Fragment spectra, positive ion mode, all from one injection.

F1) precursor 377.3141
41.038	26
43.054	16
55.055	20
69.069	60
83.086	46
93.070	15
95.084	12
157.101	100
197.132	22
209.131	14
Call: Low-mass fragments fit 157.101 C12H13+, 93.070 C7H9+, 83.086 C6H11+, 69.069 C5H9+, 55.055 C4H7+, 43.054 C3H7+, 41.038 C3H5+. RT 557 s.

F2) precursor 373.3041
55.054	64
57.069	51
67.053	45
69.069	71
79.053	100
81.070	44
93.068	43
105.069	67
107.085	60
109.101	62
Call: Tentative formulas, best first: C20H41N2O4+ (86% of fragment height). The first would be C20H40N2O4 as [M+H]+. Under C20H41N2O4+: fragment formulas: 109.101 C8H13+, 107.085 C8H11+, 105.069 C8H9+, 81.070 C6H9+, 79.053 C6H7+, 69.069 C5H9+, 57.069 C4H9+, 55.054 C4H7+. RT 557 s.

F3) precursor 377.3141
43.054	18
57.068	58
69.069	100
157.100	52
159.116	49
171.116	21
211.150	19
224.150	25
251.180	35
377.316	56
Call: Low-mass fragments fit 159.116 C12H15+, 43.054 C3H7+. RT 557 s.

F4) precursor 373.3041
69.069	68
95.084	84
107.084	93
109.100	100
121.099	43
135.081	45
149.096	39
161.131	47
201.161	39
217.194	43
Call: Low-mass fragments fit 135.081 C9H11O+. RT 557 s.

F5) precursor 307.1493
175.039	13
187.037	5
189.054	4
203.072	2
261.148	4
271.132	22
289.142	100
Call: Unknown. RT 556 s.

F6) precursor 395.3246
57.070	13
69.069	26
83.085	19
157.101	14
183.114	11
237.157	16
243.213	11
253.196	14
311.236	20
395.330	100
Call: Tentative formulas, best first: C23H43N2O3+ (49% of fragment height). The first would be C23H42N2O3 as [M+H]+. Under C23H43N2O3+: main product ions: 157.101 C12H13+, 83.085 C6H11+, 69.069 C5H9+, 57.070 C4H9+. RT 557 s.

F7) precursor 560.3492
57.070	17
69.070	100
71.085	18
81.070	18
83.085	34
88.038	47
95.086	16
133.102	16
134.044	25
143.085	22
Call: Tentative formulas, best first: C32H51NO5P+ (87% of fragment height). Low-mass fragments fit 143.085 C11H11+, 133.102 C10H13+, 95.086 C7H11+, 88.038 C3H6NO2+, 83.085 C6H11+, 81.070 C6H9+, 71.085 C5H11+, 69.070 C5H9+, 57.070 C4H9+. RT 556 s.

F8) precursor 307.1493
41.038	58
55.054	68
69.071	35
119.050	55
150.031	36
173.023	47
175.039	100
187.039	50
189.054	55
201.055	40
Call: Low-mass fragments fit 69.071 C5H9+, 55.054 C4H7+, 41.038 C3H5+. RT 556 s.

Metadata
Organism: Penicillium atrosanguineum
Acquired on: 6545 Q-TOF LC/MS
Preparation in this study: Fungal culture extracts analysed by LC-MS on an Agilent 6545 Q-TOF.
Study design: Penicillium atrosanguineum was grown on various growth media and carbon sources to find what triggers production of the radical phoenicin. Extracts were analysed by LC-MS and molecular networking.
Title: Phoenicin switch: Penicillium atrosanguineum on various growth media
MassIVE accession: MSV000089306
